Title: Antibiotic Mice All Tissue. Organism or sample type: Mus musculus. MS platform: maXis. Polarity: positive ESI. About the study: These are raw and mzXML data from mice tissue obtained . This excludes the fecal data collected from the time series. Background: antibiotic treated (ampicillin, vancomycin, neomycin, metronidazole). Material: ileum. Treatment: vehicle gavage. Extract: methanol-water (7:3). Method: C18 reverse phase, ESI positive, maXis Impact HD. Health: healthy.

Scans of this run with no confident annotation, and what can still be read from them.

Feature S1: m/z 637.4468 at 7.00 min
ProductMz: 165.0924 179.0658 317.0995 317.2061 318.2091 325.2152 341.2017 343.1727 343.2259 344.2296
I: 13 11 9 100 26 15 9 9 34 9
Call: Not annotated.

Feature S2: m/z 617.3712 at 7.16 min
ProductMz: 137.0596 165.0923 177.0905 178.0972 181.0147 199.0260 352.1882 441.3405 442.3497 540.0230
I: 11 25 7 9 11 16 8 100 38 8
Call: C33H54NaO9+; most likely C33H54O9 as [M+Na]+. No structure assigned. This scan alone may not settle the call.
Assigned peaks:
  137.0596 C8H9O2+
  165.0923 C10H13O2+
  177.0905 C11H13O2+
  181.0147 C8H5O5+
  441.3405 C29H45O3+ (loss of C4H9NaO6)

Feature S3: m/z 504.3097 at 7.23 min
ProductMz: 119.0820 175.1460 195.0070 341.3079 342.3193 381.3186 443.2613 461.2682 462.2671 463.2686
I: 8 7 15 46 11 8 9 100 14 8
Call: A weak lead: LPE 18:0, C23H48NO7P, [M+Na]+. This scan alone may not settle the call.
Assigned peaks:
  341.3079 C21H41O3+ (loss of C2H7NNaO4P)
  461.2682 C21H43NaO7P+ (loss of C2H5N)

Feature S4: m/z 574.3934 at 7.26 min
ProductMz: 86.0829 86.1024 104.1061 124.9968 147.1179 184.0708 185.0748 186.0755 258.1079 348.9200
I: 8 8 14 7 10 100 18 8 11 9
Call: Fragments with one fitting formula: 104.1061 C5H14NO+.

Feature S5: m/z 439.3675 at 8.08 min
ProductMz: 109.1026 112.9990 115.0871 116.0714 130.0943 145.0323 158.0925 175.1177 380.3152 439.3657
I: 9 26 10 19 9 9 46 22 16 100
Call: Fragments with one fitting formula: 116.0714 C5H10NO2+, 115.0871 C5H11N2O+, 109.1026 C8H13+.

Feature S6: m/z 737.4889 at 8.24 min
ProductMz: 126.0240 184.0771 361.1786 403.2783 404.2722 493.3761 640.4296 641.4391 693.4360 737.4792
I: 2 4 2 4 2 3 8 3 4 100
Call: No annotation.

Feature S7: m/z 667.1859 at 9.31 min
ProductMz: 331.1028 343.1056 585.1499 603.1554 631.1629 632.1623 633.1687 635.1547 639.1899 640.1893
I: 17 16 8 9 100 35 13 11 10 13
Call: Neutral losses: CO to 639.1899, 2 H2O to 631.1629.

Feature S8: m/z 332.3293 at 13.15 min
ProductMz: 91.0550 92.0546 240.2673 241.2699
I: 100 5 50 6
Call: Likely Benzyl-dimethyl-tetradecylammonium, CCCCCCCCCCCCCC[N+](C)(C)Cc1ccccc1 or a close isomer (C23H42N, [M]+). Class: Benzene and substituted derivatives. This scan alone may not settle the call.
Assigned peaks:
  91.0550 C7H7+
  240.2673 C16H34N+ (loss of C7H8)
Candidates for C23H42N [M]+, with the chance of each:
  Benzyl-dimethyl-tetradecylammonium, CCCCCCCCCCCCCC[N+](C)(C)Cc1ccccc1, p=0.84
  something else, p=0.16
